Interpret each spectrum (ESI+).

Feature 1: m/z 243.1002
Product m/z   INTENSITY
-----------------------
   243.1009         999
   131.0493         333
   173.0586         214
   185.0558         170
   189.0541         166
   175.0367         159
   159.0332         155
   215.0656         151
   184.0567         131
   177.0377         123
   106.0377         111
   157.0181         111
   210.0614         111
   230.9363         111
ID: Composition C15H15O3+; not identified further. A better scan would help confirm this. Elutes at 220 s.

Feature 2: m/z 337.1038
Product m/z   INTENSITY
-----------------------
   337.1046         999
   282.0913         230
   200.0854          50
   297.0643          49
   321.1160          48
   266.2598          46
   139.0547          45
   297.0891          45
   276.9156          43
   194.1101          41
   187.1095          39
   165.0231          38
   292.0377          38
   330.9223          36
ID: Ion formula probably C18H18NaO5+. A better scan would help confirm this. Elutes at 240 s.

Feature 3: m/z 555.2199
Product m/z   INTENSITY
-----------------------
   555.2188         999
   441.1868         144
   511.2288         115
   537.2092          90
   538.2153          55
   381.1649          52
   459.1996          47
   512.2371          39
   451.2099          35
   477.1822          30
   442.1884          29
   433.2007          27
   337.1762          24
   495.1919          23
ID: Ion formula probably C28H36NaO10+. (p = 0.57). Elutes at 209 s.
Peak formulas, by exact mass: 337.1762 C20H26NaO3+ | 381.1649 C21H26NaO5+ | 511.2288 C27H36NaO8+ (CO2 lost) | 537.2092 C28H34NaO9+ (H2O lost) | 555.2188 precursor

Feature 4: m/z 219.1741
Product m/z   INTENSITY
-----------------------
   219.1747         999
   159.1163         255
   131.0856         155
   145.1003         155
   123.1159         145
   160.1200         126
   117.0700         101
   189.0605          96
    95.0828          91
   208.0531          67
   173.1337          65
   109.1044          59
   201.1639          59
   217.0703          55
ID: Composition C15H23O+; not identified further. Elutes at 237 s.

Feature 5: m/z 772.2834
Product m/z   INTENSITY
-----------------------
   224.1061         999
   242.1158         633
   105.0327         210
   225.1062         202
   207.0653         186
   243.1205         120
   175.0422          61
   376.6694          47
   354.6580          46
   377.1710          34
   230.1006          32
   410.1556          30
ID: Ion formula probably C38H46NO16+. (p = 0.61). Elutes at 215 s.
Peak formulas, by exact mass: 105.0327 C7H5O+ | 207.0653 C11H11O4+ | 224.1061 C15H14NO+ | 242.1158 C15H16NO2+

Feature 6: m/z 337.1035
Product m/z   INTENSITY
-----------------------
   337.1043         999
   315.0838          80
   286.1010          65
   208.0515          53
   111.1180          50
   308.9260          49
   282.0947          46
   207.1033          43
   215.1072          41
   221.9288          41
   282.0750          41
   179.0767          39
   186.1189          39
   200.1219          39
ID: Ion formula probably C18H18NaO5+. A better scan would help confirm this. Elutes at 239 s.

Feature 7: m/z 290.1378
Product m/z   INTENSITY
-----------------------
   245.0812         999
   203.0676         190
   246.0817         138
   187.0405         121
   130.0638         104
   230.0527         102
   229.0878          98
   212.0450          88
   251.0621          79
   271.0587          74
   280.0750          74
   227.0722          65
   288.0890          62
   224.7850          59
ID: Ion formula probably C16H20NO4+. A better scan would help confirm this. (p = 0.88). Elutes at 230 s.
Peak formulas, by exact mass: 130.0638 C9H8N+ | 245.0812 C14H13O4+ (C2H7N lost)

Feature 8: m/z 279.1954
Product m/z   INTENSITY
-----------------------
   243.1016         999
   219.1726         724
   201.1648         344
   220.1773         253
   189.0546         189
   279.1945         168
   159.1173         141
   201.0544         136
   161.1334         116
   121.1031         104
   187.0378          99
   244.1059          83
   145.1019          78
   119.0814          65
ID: Ion formula probably C17H27O3+. Some main peaks are unassigned, so the spectrum may be mixed. Elutes at 234 s.

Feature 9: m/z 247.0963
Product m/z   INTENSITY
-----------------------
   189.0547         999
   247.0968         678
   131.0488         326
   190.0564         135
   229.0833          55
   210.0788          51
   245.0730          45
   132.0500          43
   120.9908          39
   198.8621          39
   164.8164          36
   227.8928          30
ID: Likely formula C14H14O4 ([M+H]+, ion C14H15O4+). A better scan would help confirm this. (p = 0.81). Elutes at 226 s.
Candidates for C14H14O4 [M+H]+, with the chance of each: Diallyl phthalate, C=CCOC(=O)c1ccccc1C(=O)OCC=C, p=0.18 | 7-methoxy-8-(3-oxobutyl)chromen-2-one, COc1ccc2ccc(=O)oc2c1CCC(C)=O, p=0.07 | 8-methoxy-3-methylidene-4-(2-oxopropyl)-4H-chromen-2-one, C=C1C(=O)Oc2c(OC)cccc2C1CC(C)=O, p=0.03 | none of these, p=0.72
Peak formulas, by exact mass: 131.0488 C9H7O+ | 189.0547 C11H9O3+ (C3H6O lost) | 247.0968 precursor

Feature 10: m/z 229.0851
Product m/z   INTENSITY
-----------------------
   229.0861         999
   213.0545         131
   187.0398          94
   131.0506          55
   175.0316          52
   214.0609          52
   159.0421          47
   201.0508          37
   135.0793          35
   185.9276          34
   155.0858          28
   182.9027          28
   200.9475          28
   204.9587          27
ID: Ion formula probably C14H13O3+. Elutes at 228 s.

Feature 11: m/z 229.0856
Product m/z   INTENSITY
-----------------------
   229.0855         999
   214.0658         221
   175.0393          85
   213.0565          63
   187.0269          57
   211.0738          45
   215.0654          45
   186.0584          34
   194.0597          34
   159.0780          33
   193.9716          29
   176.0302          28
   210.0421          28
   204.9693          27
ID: Composition C14H13O3+; not identified further. Elutes at 227 s.

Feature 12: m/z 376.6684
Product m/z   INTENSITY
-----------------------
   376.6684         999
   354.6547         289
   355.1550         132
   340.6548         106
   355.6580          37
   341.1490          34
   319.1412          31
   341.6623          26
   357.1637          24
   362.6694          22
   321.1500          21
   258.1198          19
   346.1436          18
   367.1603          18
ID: Reads as inorganic or metal-containing ion. A better scan would help confirm this. (p = 0.78). Elutes at 217 s.

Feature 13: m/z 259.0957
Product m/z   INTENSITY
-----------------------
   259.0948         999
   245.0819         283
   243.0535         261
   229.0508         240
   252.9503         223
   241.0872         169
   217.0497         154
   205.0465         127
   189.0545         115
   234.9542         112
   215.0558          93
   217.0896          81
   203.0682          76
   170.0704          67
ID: Likely formula C15H14O4 ([M+H]+, ion C15H15O4+). Elutes at 233 s.

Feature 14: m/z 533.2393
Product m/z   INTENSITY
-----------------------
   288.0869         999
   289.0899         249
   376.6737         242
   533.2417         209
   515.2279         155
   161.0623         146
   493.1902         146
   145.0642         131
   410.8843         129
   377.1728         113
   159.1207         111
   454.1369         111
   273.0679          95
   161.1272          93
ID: Composition C28H37O10+; not identified further. A better scan would help confirm this. Some main peaks are unassigned, so the spectrum may be mixed. Elutes at 215 s.

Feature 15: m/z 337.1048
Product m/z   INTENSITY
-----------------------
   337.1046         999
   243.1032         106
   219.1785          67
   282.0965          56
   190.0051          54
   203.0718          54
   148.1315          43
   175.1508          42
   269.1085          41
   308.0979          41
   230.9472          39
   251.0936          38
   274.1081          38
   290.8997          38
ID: Ion formula probably C18H18NaO5+. A better scan would help confirm this. Elutes at 237 s.

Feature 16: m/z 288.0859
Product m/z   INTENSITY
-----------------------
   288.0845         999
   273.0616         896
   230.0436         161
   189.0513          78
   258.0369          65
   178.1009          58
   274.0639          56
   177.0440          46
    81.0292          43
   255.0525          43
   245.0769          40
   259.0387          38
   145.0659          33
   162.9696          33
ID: Likely formula C15H13NO5 ([M+H]+, ion C15H14NO5+). A better scan would help confirm this. (p = 0.92). Elutes at 217 s.
Peak formulas, by exact mass: 230.0436 C12H8NO4+ (C3H6O lost) | 288.0845 precursor

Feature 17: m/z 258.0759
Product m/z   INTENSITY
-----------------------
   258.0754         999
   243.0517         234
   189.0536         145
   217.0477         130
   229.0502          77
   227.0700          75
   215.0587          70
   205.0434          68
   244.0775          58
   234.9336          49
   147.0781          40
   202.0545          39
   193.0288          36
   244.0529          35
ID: Ion formula probably C14H12NO4+. Elutes at 224 s.

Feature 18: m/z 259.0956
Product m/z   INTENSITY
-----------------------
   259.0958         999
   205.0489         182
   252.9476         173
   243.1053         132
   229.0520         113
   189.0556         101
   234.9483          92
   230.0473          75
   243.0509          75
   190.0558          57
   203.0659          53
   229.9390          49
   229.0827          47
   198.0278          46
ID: Composition C15H15O4+; not identified further. A better scan would help confirm this. Elutes at 240 s.

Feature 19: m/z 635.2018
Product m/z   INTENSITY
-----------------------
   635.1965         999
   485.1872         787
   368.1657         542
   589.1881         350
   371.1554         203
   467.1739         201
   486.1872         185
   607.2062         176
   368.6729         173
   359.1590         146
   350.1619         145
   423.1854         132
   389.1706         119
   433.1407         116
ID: Precursor loses CO to 607.2062. Ranked ion formulas (unconfirmed): C36H31N2O9+ 0.18. Elutes at 210 s.

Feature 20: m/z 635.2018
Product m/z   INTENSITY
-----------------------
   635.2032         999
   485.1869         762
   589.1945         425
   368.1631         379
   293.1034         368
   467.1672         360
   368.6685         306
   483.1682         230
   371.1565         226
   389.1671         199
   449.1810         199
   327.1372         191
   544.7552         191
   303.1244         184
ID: Precursor loses CH2O2 to 589.1945. Elutes at 211 s.

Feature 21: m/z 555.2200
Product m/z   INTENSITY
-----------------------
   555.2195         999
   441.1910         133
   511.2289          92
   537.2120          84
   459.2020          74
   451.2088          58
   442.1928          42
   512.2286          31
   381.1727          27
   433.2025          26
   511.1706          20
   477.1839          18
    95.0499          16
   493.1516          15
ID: Ion formula probably C28H36NaO10+. (p = 0.73). Elutes at 210 s.
Peak formulas, by exact mass: 95.0499 C6H7O+ | 477.1839 C26H30NaO7+ (C2H6O3 lost) | 511.2289 C27H36NaO8+ (CO2 lost) | 537.2120 C28H34NaO9+ (H2O lost) | 555.2195 precursor

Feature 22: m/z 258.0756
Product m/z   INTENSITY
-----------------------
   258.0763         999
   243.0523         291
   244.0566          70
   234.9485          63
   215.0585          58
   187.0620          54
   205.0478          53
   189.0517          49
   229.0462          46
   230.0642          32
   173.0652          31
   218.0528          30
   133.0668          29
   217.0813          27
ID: Ion formula probably C14H12NO4+. (p = 0.57). Elutes at 223 s.
Peak formulas, by exact mass: 205.0478 C11H9O4+ (C3H3N lost) | 258.0763 precursor

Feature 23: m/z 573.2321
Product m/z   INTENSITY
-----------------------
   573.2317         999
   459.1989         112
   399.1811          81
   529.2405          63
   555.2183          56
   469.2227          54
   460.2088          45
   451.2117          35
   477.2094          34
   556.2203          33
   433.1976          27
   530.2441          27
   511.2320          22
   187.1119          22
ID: Ion formula probably C28H38NaO11+. Another ion of the same compound would help confirm this. (p = 0.59). Elutes at 213 s.
Peak formulas, by exact mass: 187.1119 C13H15O+ | 511.2320 C27H36NaO8+ (CH2O3 lost) | 529.2405 C27H38NaO9+ (CO2 lost) | 555.2183 C28H36NaO10+ (H2O lost) | 573.2317 precursor

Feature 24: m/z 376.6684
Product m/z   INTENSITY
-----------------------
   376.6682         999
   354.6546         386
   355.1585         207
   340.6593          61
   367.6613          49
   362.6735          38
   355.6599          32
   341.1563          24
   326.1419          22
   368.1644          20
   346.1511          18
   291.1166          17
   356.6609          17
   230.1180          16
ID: Reads as inorganic or metal-containing ion. A better scan would help confirm this. (p = 0.78). Elutes at 216 s.

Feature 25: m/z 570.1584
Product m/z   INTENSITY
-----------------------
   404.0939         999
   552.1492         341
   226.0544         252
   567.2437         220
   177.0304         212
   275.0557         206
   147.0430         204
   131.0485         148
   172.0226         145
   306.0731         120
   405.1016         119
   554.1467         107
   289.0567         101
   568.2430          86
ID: Precursor loses H2O to 552.1492. Ranked ion formulas (unconfirmed): C26H29NNaO12+ 0.67. Top candidate: [M+Na]+ of C26H29NO12. If C26H29NNaO12+: fragments: 552.1492 C26H27NNaO11+, 289.0567 C11H13O9+, 275.0557 C14H11O6+, 226.0544 C6H12NO8+, 177.0304 C11H6NaO+, 147.0430 C9H7O2+, 131.0485 C9H7O+. Elutes at 205 s.

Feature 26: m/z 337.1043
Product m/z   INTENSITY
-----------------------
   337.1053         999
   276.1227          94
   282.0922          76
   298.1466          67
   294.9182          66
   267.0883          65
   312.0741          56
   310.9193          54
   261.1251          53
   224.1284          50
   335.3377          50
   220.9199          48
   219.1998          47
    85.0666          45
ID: Ion formula probably C18H18NaO5+. A better scan would help confirm this. Elutes at 236 s.

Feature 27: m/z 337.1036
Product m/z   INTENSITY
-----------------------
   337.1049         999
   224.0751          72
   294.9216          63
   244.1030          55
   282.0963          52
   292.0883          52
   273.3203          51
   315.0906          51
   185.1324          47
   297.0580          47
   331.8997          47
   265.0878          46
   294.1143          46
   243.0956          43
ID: Ion formula probably C18H18NaO5+. A better scan would help confirm this. Elutes at 238 s.

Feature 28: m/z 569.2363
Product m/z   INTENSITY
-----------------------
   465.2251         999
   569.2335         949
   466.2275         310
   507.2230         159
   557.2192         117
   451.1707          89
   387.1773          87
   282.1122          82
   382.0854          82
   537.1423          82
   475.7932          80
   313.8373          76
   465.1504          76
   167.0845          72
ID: Ion formula probably C29H38NaO10+. (p = 0.57). Elutes at 223 s.

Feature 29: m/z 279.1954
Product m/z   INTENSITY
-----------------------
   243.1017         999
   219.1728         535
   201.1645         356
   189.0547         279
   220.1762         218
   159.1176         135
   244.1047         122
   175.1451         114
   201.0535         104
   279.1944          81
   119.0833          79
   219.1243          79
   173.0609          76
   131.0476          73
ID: Ion formula probably C17H27O3+. Some main peaks are unassigned, so the spectrum may be mixed. Elutes at 235 s.

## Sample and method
Source: Citrus sinensis
Instrument: maXis 4G
Preparation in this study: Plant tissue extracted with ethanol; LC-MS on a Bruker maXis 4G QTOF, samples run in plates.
Hlb disease rating: 3
Genotype: rootstock: Sour Orange
Material: Roots
Health: Sick
Strain: Parson Brown
Title: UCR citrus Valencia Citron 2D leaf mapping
